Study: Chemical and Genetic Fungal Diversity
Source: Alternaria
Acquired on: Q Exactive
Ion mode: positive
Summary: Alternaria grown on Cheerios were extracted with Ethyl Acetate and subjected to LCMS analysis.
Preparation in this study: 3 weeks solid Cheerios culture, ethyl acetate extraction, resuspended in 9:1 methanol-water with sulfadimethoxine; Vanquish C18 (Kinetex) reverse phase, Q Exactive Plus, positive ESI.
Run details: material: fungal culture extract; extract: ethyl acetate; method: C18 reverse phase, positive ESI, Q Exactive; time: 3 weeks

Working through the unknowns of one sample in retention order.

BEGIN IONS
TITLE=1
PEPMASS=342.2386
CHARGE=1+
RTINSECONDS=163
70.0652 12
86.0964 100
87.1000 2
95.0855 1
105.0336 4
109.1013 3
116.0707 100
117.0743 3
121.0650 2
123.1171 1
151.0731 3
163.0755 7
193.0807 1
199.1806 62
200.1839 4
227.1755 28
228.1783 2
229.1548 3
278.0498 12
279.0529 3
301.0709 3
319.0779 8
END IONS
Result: Tentatively Ile-Ile-Pro, CCC(C)C(N)C(=O)NC(C(=O)N1CCCC1C(=O)O)C(C)CC or a related isomer (C17H31N3O4, [M+H]+). Likely class: Carboxylic acids and derivatives.
Ranked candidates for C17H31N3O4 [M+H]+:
  Ile-Ile-Pro, CCC(C)C(N)C(=O)NC(C(=O)N1CCCC1C(=O)O)C(C)CC (0.25)
  Ile-Leu-Pro, CCC(C)C(N)C(=O)NC(CC(C)C)C(=O)N1CCCC1C(=O)O (0.08)
  Leu-Ile-Pro, CCC(C)C(NC(=O)C(N)CC(C)C)C(=O)N1CCCC1C(=O)O (0.05)
  Leu-Leu-Pro, CC(C)CC(N)C(=O)NC(CC(C)C)C(=O)N1CCCC1C(=O)O (0.05)
  none of these (0.57)
Assigned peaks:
  m/z 227.1755 C12H23N2O2+
  m/z 199.1806 C11H23N2O+
  m/z 163.0755 C10H11O2+
  m/z 116.0707 C5H10NO2+
  m/z 105.0336 C7H5O+
  m/z 86.0964 C5H12N+
  m/z 70.0652 C4H8N+

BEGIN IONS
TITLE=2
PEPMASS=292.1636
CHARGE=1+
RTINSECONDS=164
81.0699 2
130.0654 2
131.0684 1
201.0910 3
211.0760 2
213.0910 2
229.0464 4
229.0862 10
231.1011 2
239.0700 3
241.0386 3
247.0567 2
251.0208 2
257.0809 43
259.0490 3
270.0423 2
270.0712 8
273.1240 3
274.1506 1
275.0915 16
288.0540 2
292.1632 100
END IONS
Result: Tentative composition C13H23N3NaO3+. This ion alone may not settle the call.

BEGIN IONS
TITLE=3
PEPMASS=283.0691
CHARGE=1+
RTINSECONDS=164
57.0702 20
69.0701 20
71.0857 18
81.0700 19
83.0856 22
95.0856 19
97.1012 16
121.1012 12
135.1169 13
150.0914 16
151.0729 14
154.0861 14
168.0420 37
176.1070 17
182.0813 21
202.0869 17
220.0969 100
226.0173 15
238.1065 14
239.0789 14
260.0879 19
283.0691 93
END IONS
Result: Tentative composition C13H12N2NaO4+. A better scan would help confirm this.

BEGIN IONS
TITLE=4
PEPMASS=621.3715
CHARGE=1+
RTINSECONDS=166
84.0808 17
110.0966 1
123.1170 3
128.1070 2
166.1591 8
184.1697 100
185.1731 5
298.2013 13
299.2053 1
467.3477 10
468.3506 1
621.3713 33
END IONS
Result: Low-mass fragments fit 166.1591 C11H20N+, 84.0808 C5H10N+. Commonly read as 84.0808 (lysine or pipecolate immonium), though other structures fit.

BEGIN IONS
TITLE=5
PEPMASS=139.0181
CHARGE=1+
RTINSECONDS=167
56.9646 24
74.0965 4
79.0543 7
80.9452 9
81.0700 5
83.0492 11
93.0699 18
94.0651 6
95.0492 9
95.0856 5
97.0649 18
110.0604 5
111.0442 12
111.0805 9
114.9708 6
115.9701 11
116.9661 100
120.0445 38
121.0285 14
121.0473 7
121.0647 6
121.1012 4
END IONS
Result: Unknown.

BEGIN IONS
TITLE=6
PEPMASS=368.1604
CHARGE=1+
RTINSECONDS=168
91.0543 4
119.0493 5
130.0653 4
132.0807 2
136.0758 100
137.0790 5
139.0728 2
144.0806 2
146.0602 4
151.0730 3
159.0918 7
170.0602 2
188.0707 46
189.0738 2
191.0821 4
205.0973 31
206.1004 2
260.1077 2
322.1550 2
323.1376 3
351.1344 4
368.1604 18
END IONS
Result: Likely YW dipeptide, NC(Cc1ccc(O)cc1)C(=O)NC(Cc1c[nH]c2ccccc12)C(=O)O or a close isomer (C20H21N3O4, [M+H]+). Likely class: Carboxylic acids and derivatives.
Ranked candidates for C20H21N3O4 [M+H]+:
  YW dipeptide, NC(Cc1ccc(O)cc1)C(=O)NC(Cc1c[nH]c2ccccc12)C(=O)O (0.75)
  none of these (0.25)
Assigned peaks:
  m/z 368.1604 C20H22N3O4+ precursor
  m/z 205.0973 C11H13N2O2+
  m/z 188.0707 C11H10NO2+
  m/z 159.0918 C10H11N2+
  m/z 136.0758 C8H10NO+
  m/z 119.0493 C8H7O+

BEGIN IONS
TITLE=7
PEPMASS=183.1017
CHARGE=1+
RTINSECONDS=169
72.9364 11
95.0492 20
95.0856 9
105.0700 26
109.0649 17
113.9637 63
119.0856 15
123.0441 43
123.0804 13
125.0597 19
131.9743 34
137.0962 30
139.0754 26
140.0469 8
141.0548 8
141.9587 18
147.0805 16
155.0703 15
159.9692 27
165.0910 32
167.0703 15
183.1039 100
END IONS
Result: Precursor loses H2O to 165.0910, C2H4 to 155.0703, 2 H2O to 147.0805, CH2O2 to 137.0962. Low-mass fragments fit 155.0703 C8H11O3+, 141.0548 C7H9O3+, 139.0754 C8H11O2+, 137.0962 C9H13O+, 125.0597 C7H9O2+, 123.0804 C8H11O+, 123.0441 C7H7O2+, 119.0856 C9H11+, 109.0649 C7H9O+, 105.0700 C8H9+, 95.0856 C7H11+, 95.0492 C6H7O+.

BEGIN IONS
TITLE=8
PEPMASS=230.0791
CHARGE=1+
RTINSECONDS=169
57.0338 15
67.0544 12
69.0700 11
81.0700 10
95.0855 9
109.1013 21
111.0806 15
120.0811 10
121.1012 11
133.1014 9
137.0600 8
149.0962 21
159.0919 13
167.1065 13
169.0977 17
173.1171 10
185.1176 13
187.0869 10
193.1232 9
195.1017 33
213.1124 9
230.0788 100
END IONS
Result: Tentative composition C11H13NNaO3+. This ion alone may not settle the call.
Assigned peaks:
  m/z 230.0788 C11H13NNaO3+ precursor
  m/z 149.0962 C10H13O+
  m/z 137.0600 C8H9O2+
  m/z 133.1014 C10H13+
  m/z 120.0811 C8H10N+
  m/z 111.0806 C7H11O+
  m/z 109.1013 C8H13+
  m/z 95.0855 C7H11+
  m/z 81.0700 C6H9+
  m/z 69.0700 C5H9+
  m/z 67.0544 C5H7+
  m/z 57.0338 C3H5O+

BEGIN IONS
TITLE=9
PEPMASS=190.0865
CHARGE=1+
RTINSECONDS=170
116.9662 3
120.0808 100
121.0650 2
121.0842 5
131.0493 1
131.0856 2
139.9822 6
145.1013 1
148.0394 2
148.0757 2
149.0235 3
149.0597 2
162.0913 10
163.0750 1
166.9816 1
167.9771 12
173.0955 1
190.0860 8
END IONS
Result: Tentatively N-acetylphenylalanine, CC(=O)NC(Cc1ccccc1)C(=O)O (C11H13NO3, [M+H-H2O]+). Likely class: Carboxylic acids and derivatives.
Ranked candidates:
  N-acetylphenylalanine, CC(=O)NC(Cc1ccccc1)C(=O)O as [M+H-H2O]+ (0.58)
  4-benzyl-2-methyl-4H-1,3-oxazol-5-one, CC1=NC(Cc2ccccc2)C(=O)O1 as [M+H]+ (0.07)
  none of these (0.35)
Assigned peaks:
  m/z 190.0860 C11H12NO2+ precursor
  m/z 162.0913 C10H12NO+
  m/z 120.0808 C8H10N+

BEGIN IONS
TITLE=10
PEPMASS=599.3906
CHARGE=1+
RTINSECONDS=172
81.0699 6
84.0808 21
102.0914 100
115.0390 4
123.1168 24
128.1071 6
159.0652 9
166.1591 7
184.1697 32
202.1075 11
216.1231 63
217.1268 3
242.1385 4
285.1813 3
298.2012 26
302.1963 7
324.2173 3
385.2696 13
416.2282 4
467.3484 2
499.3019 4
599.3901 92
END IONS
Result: Tentative formulas, best first: C31H55N2O9+ (97% of fragment height). Assuming C31H55N2O9+: peaks explained: 385.2696 C20H37N2O5+, 302.1963 C15H28NO5+, 298.2012 C16H28NO4+, 216.1231 C10H18NO4+, 202.1075 C9H16NO4+, 184.1697 C11H22NO+, 166.1591 C11H20N+, 159.0652 C7H11O4+, 128.1071 C7H14NO+, 123.1168 C9H15+, 102.0914 C5H12NO+, 84.0808 C5H10N+, 81.0699 C6H9+.

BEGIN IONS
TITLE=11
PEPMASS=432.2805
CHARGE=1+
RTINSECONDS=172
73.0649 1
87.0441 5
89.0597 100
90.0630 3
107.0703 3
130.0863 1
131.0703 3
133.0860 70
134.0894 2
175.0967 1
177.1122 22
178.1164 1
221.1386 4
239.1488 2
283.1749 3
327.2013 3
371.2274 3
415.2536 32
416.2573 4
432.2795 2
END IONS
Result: [M+NH4]+ of C18H38O10, probably Nonaethylene glycol, OCCOCCOCCOCCOCCOCCOCCOCCOCCO. Likely class: Organooxygen compounds.
Ranked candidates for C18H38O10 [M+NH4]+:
  Nonaethylene glycol, OCCOCCOCCOCCOCCOCCOCCOCCOCCO (0.88)
  none of these (0.12)
Assigned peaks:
  m/z 432.2795 C18H42NO10+ precursor
  m/z 415.2536 C18H39O10+
  m/z 177.1122 C8H17O4+ (piece *CCOCCOCCOCCO)
  m/z 133.0860 C6H13O3+ (piece *CCOCCOCCO)
  m/z 89.0597 C4H9O2+ (piece *CCOCCO)
  m/z 87.0441 C4H7O2+

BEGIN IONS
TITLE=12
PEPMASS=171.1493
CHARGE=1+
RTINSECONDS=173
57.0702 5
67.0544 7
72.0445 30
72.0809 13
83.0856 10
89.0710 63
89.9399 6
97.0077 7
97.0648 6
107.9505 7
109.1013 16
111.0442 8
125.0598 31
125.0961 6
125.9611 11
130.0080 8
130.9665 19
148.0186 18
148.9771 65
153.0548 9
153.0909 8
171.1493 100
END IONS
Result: Tentative composition C9H19N2O+.

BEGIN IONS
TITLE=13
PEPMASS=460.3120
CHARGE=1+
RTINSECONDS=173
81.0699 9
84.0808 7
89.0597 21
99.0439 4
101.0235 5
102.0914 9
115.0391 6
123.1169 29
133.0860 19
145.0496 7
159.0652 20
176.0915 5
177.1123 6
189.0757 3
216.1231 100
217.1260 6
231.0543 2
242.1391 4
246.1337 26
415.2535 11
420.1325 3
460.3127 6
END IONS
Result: Tentative composition C20H46NO10+. Likely class: Organooxygen compounds. A better scan would help confirm this.
Assigned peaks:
  m/z 460.3127 C20H46NO10+ precursor
  m/z 415.2535 C18H39O10+
  m/z 246.1337 C11H20NO5+
  m/z 216.1231 C10H18NO4+
  m/z 177.1123 C8H17O4+
  m/z 176.0915 C7H14NO4+
  m/z 159.0652 C7H11O4+
  m/z 145.0496 C6H9O4+
  m/z 133.0860 C6H13O3+
  m/z 123.1169 C9H15+
  m/z 115.0391 C5H7O3+
  m/z 101.0235 C4H5O3+
  m/z 89.0597 C4H9O2+
  m/z 81.0699 C6H9+

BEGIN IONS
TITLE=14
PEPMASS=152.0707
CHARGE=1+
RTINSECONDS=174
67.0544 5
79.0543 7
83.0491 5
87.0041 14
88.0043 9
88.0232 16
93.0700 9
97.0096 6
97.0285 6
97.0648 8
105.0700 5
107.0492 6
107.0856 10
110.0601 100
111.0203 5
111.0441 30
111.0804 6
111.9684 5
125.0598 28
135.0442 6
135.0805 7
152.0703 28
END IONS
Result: Ion C8H10NO2+, likely [M+H]+ of C8H9NO2; structure open.
Ranked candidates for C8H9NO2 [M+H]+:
  Acetaminophen, CC(=O)Nc1ccc(O)cc1 (0.30)
  3-Acetamidophenol, CC(=O)Nc1cccc(O)c1 (0.08)
  none of these (0.62)
Assigned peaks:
  m/z 152.0703 C8H10NO2+ precursor
  m/z 135.0442 C8H7O2+
  m/z 125.0598 C7H9O2+
  m/z 111.0441 C6H7O2+
  m/z 110.0601 C6H8NO+
  m/z 107.0492 C7H7O+
  m/z 97.0648 C6H9O+
  m/z 97.0285 C5H5O2+
  m/z 93.0700 C7H9+
  m/z 83.0491 C5H7O+
  m/z 79.0543 C6H7+
  m/z 67.0544 C5H7+

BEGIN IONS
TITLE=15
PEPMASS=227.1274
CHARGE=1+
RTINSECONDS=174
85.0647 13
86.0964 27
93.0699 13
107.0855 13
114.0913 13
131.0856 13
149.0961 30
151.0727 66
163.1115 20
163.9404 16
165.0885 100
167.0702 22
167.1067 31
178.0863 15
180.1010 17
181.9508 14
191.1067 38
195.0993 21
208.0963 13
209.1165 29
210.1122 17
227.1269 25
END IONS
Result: Precursor loses H2O to 209.1165, 2 H2O to 191.1067, C2H4O2 to 167.1067, CH2O2 + H2O to 163.1115. Low-mass fragments fit 163.1115 C11H15O+, 149.0961 C10H13O+, 107.0855 C8H11+, 93.0699 C7H9+, 86.0964 C5H12N+, 85.0647 C5H9O+. Commonly read as 86.0964 (leucine or isoleucine immonium), though other structures fit.

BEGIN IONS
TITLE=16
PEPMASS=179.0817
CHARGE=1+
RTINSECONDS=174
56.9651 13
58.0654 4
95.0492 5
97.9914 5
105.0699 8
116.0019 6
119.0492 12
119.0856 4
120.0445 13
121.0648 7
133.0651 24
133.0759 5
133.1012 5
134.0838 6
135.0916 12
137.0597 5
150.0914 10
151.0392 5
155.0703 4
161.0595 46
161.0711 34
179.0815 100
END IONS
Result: Composition C9H11N2O2+; not identified further.

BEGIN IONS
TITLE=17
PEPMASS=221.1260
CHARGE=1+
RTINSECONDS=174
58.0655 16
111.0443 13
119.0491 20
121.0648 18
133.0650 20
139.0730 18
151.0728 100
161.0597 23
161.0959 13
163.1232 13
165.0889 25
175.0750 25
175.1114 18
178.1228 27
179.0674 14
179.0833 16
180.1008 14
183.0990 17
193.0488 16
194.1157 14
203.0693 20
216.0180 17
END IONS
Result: Precursor loses HCN to 194.1157. Low-mass fragments fit 111.0443 C6H7O2+, 58.0655 C3H8N+.

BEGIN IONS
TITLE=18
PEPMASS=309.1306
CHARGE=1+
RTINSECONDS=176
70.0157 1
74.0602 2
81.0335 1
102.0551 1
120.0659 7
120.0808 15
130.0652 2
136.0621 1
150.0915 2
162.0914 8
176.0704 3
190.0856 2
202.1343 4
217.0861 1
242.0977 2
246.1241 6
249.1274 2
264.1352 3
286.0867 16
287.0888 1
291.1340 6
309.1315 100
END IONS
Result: Low-mass fragments fit 150.0915 C9H12NO+, 136.0621 C5H6N5+, 130.0652 C9H8N+, 120.0808 C8H10N+, 120.0659 C4H10NO3+, 102.0551 C4H8NO2+, 81.0335 C5H5O+, 74.0602 C3H8NO+. Commonly read as 120.0808 (phenylalanine immonium), though other structures fit.

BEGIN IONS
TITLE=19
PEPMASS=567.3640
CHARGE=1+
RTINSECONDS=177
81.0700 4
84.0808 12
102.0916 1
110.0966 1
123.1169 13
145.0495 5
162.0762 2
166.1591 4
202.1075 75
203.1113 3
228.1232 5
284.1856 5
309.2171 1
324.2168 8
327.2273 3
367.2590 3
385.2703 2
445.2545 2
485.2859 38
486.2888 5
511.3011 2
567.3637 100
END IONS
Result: Ion C30H51N2O8+, likely [M+H]+ of C30H50N2O8; structure open.
Assigned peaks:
  m/z 567.3637 C30H51N2O8+ precursor
  m/z 485.2859 C24H41N2O8+
  m/z 324.2168 C18H30NO4+
  m/z 284.1856 C15H26NO4+
  m/z 228.1232 C11H18NO4+
  m/z 202.1075 C9H16NO4+
  m/z 166.1591 C11H20N+
  m/z 145.0495 C6H9O4+
  m/z 123.1169 C9H15+
  m/z 84.0808 C5H10N+
  m/z 81.0700 C6H9+

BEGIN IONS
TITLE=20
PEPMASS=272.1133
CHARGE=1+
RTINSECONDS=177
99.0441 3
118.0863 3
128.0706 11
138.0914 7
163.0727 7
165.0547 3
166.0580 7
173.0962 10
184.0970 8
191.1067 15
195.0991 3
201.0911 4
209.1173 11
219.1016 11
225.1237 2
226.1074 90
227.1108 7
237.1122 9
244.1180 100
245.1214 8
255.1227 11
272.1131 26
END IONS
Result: Tentative composition C12H18NO6+. A better scan would help confirm this.
Assigned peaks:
  m/z 272.1131 C12H18NO6+ precursor
  m/z 244.1180 C11H18NO5+
  m/z 226.1074 C11H16NO4+
  m/z 184.0970 C9H14NO3+
  m/z 138.0914 C8H12NO+
  m/z 128.0706 C6H10NO2+

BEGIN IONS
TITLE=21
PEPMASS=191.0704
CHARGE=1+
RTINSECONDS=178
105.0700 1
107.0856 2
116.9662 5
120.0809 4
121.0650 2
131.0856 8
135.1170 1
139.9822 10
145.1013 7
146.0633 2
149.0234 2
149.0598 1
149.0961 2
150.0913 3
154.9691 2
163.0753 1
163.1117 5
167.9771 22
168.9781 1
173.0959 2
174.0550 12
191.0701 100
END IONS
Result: Low-mass fragments fit 131.0856 C10H11+, 121.0650 C8H9O+, 105.0700 C8H9+.

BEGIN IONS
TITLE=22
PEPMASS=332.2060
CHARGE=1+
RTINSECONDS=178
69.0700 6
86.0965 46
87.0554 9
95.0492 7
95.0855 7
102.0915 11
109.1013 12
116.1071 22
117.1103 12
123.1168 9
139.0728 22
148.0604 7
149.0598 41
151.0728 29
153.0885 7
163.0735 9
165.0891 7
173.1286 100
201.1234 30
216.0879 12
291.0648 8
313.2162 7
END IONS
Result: Tentative composition C16H30NO6+. A better scan would help confirm this. Much of the strong signal is not assigned to this ion.
